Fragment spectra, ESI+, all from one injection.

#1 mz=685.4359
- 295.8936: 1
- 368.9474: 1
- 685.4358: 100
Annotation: The ion is C42H63NaO4P+. This ion alone may not settle the call. Observed at 11.7 min.

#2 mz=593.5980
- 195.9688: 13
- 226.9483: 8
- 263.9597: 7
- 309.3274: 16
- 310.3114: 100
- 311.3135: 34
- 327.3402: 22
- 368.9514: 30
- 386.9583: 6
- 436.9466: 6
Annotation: Likely CCCCCCCCCCCCCCCCCC(=O)NCCNC(=O)CCCCCCCCCCCCCCCCC or a close isomer (C38H76N2O2, [M+H]+). Class: Fatty Acyls. Estimated probability 0.74. Observed at 12.0 min.
Structure candidates for C38H76N2O2 [M+H]+, most likely first: CCCCCCCCCCCCCCCCCC(=O)NCCNC(=O)CCCCCCCCCCCCCCCCC: 0.74; none of these: 0.26
Assigned peaks: m/z 310.3114 C20H40NO+; m/z 309.3274 C20H41N2+

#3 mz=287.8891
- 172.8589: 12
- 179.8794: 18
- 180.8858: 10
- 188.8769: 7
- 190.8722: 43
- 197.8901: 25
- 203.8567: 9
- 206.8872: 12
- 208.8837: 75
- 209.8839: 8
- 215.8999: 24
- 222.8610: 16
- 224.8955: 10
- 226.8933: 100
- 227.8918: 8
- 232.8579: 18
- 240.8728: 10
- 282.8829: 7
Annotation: Likely inorganic or metal-containing ion. Estimated probability 0.80. Observed at 13.3 min.

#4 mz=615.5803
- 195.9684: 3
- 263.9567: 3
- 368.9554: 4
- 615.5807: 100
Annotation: Likely inorganic or metal-containing ion. This scan alone may not settle the call. Estimated probability 0.78. Observed at 11.9 min.

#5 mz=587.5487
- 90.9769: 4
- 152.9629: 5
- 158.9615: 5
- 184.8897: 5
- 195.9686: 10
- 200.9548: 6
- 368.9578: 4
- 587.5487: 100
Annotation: Likely inorganic or metal-containing ion. This scan alone may not settle the call. Estimated probability 0.78. Observed at 13.1 min.

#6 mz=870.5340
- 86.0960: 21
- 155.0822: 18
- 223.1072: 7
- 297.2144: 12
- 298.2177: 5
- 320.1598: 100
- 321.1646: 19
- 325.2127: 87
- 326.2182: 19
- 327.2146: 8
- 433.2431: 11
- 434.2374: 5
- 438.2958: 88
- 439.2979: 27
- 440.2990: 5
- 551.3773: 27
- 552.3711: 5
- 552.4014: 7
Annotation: Tentative composition C45H72N7O10+. Estimated probability 0.64. Observed at 6.7 min.
Assigned peaks: m/z 223.1072 C11H15N2O3+; m/z 86.0960 C5H12N+

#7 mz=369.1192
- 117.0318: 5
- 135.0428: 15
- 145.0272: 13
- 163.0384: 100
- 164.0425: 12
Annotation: Ion C17H21O9+, likely [M+H]+ of C17H20O9; structure open. Class: Cinnamic acids and derivatives. Estimated probability 0.99. Observed at 3.0 min.
Structure candidates for C17H20O9 [M+H]+, most likely first: Methyl chlorogenate, COC(=O)C1(O)CC(O)C(O)C(OC(=O)C=Cc2ccc(O)c(O)c2)C1: 0.30; Methyl-4-O-caffeoylquinate, COC(=O)C1(O)CC(O)C(OC(=O)C=Cc2ccc(O)c(O)c2)C(O)C1: 0.11; 3-O-caffeoyl-1-methylquinic acid, COC1(C(=O)O)CC(O)C(O)C(OC(=O)C=Cc2ccc(O)c(O)c2)C1: 0.07; COC1(C(=O)O)CC(O)C(OC(=O)C=Cc2ccc(O)c(O)c2)C(O)C1: 0.03; COC1(C(=O)O)CCC(OC(=O)C=Cc2ccc(O)c(O)c2)C(O)C1O: 0.03; none of these: 0.46
Assigned peaks: m/z 163.0384 C9H7O3+; m/z 145.0272 C9H5O2+; m/z 135.0428 C8H7O2+

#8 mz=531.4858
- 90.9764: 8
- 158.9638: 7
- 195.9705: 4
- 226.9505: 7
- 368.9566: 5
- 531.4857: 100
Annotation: The ion is C32H64N2NaO2+. This ion alone may not settle the call. Observed at 11.1 min.

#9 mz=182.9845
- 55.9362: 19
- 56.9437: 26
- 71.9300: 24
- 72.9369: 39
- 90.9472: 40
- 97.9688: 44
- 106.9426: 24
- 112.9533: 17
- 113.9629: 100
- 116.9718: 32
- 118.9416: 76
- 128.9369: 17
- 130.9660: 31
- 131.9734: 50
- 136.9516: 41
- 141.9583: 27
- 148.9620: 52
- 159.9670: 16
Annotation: Likely inorganic or metal-containing ion. Estimated probability 0.80. Observed at 13.3 min.

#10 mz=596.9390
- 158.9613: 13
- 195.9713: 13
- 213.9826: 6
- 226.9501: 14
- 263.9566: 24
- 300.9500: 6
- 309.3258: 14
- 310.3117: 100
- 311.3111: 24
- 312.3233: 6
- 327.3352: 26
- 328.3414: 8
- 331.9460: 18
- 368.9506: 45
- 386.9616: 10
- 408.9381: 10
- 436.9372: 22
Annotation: Likely inorganic or metal-containing ion. Estimated probability 0.80. Observed at 11.9 min.

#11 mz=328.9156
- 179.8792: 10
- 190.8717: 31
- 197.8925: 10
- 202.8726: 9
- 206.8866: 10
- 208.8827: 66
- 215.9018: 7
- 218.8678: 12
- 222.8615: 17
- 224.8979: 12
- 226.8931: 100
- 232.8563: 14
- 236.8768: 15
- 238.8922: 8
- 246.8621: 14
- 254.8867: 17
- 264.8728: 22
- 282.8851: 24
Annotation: Likely inorganic or metal-containing ion. Estimated probability 0.80. Observed at 13.3 min.

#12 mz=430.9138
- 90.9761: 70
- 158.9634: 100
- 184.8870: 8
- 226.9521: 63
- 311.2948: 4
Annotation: Likely inorganic or metal-containing ion. Estimated probability 0.80. Observed at 13.2 min.

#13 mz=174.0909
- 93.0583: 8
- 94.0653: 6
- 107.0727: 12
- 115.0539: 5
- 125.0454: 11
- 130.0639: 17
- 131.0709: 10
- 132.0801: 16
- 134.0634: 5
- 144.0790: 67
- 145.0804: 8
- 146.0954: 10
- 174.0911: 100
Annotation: Tentative composition C11H12NO+. This scan alone may not settle the call. Observed at 0.6 min.

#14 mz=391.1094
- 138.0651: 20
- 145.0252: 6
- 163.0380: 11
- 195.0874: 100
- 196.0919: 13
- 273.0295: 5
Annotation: Tentative formulas, best first: C13H19N4O10+, score 0.42. Small ions: 138.0651 C6H8N3O+. Observed at 2.2 min.

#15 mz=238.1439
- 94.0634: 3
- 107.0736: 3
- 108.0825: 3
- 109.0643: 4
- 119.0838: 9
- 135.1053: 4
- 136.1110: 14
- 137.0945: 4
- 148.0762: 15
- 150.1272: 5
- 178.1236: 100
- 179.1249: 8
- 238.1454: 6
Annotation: The ion is C13H20NO3+. This scan alone may not settle the call. Observed at 5.5 min.

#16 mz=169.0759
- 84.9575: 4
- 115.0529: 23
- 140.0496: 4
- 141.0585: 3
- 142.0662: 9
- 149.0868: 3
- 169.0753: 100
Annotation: [M+H]+ of C11H8N2; best candidate, uncertain: Norharman, c1ccc2c(c1)[nH]c1cnccc12. Class: Indoles and derivatives. This scan alone may not settle the call. Estimated probability 0.55. Observed at 3.0 min.
Structure candidates for C11H8N2 [M+H]+, most likely first: Norharman, c1ccc2c(c1)[nH]c1cnccc12: 0.55; 5-Carboline, c1ccc2c(c1)[nH]c1ccncc12: 0.04; none of these: 0.41
Assigned peaks: m/z 169.0753 precursor; m/z 140.0496 C10H6N+ (loss of CH3N); m/z 115.0529 C9H7+ (loss of C2H2N2)

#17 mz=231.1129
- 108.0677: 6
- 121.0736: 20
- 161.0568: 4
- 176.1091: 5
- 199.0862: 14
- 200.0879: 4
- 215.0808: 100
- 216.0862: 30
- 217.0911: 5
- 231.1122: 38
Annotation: Tentative composition C13H15N2O2+. This spectrum alone may not be enough to confirm it. Estimated probability 0.75. Observed at 4.0 min.
Assigned peaks: m/z 231.1122 precursor; m/z 215.0808 C12H11N2O2+ (loss of CH4); m/z 199.0862 C12H11N2O+ (loss of CH4O)

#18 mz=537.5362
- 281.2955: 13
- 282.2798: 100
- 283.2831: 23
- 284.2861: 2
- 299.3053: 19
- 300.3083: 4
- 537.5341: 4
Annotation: [M+H]+ of C34H68N2O2; a weak lead is N-[2-(hexadecanoylamino)ethyl]hexadecanamide, CCCCCCCCCCCCCCCC(=O)NCCNC(=O)CCCCCCCCCCCCCCC or something close to it. Class: Fatty Acyls. Estimated probability 0.68. Observed at 12.0 min.
Structure candidates for C34H68N2O2 [M+H]+, most likely first: N-[2-(hexadecanoylamino)ethyl]hexadecanamide, CCCCCCCCCCCCCCCC(=O)NCCNC(=O)CCCCCCCCCCCCCCC: 0.68; none of these: 0.32
Assigned peaks: m/z 537.5341 precursor; m/z 299.3053 C18H39N2O+; m/z 282.2798 C18H36NO+; m/z 281.2955 C18H37N2+

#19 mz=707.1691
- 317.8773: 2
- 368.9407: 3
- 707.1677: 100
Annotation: Likely siloxane background ion. This scan alone may not settle the call. Estimated probability 0.93. Observed at 10.0 min.

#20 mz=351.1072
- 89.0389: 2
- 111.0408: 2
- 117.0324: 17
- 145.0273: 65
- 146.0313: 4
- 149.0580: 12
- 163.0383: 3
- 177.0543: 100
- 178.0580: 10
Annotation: The ion is C17H19O8+. Estimated probability 1.00. Observed at 3.9 min.
Structure candidates, most likely first: 3-O-Feruloylquinic acid, COc1cc(C=CC(=O)OC2CC(O)(C(=O)O)CC(O)C2O)ccc1O as [M+H-H2O]+: 0.30; 3-Feruloyl-1,5-quinolactone, COc1cc(C=CC(=O)OC2CC3(O)CC(OC3=O)C2O)ccc1O as [M+H]+: 0.10; 4-Feruloyl-1,5-quinolactone, COc1cc(C=CC(=O)OC2C(O)CC3(O)CC2OC3=O)ccc1O as [M+H]+: 0.08; 4-Feruloylquinic acid, COc1cc(C=CC(=O)OC2C(O)CC(O)(C(=O)O)CC2O)ccc1O as [M+H-H2O]+: 0.07; COc1cc(C=CC(=O)OC2CC(C(=O)O)=CC(O)C2O)ccc1O as [M+H]+: 0.04; none of these: 0.41
Assigned peaks: m/z 177.0543 C10H9O3+ (loss of C7H10O5); m/z 145.0273 C9H5O2+; m/z 117.0324 C8H5O+

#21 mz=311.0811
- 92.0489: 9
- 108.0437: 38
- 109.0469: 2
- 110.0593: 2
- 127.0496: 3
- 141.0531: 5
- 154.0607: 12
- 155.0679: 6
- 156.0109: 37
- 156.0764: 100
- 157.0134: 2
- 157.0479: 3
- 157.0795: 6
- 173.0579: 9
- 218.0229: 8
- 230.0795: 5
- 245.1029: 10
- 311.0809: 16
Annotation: [M+H]+ of C12H14N4O4S, probably Sulfadimethoxine, COc1cc(NS(=O)(=O)c2ccc(N)cc2)nc(OC)n1. Class: Benzene and substituted derivatives. Estimated probability 0.79. Observed at 4.3 min.
Structure candidates for C12H14N4O4S [M+H]+, most likely first: Sulfadimethoxine, COc1cc(NS(=O)(=O)c2ccc(N)cc2)nc(OC)n1: 0.79; sulphamoprine, COc1cc(OC)nc(NS(=O)(=O)c2ccc(N)cc2)n1: 0.09; Sulfadoxine, COc1ncnc(NS(=O)(=O)c2ccc(N)cc2)c1OC: 0.05; none of these: 0.07
Assigned peaks: m/z 311.0809 precursor; m/z 245.1029 C12H13N4O2+ (loss of H2O2S); m/z 218.0229 C6H8N3O4S+ (loss of C6H7N); m/z 156.0764 C6H10N3O2+ (loss of C6H5NO2S); m/z 156.0109 C6H6NO2S+ (loss of C6H9N3O2); m/z 154.0607 C6H8N3O2+ (loss of C6H7NO2S); m/z 108.0437 C6H6NO+; m/z 92.0489 C6H6N+

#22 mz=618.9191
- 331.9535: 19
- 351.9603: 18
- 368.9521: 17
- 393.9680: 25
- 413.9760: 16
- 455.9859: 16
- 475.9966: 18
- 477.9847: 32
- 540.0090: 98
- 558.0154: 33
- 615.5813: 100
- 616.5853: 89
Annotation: Likely inorganic or metal-containing ion. This scan alone may not settle the call. Estimated probability 0.78. Observed at 12.2 min.

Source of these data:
Source given for the study: food metagenome
Instrument: maXis
Material: coffee
Extract: ethanol
Method: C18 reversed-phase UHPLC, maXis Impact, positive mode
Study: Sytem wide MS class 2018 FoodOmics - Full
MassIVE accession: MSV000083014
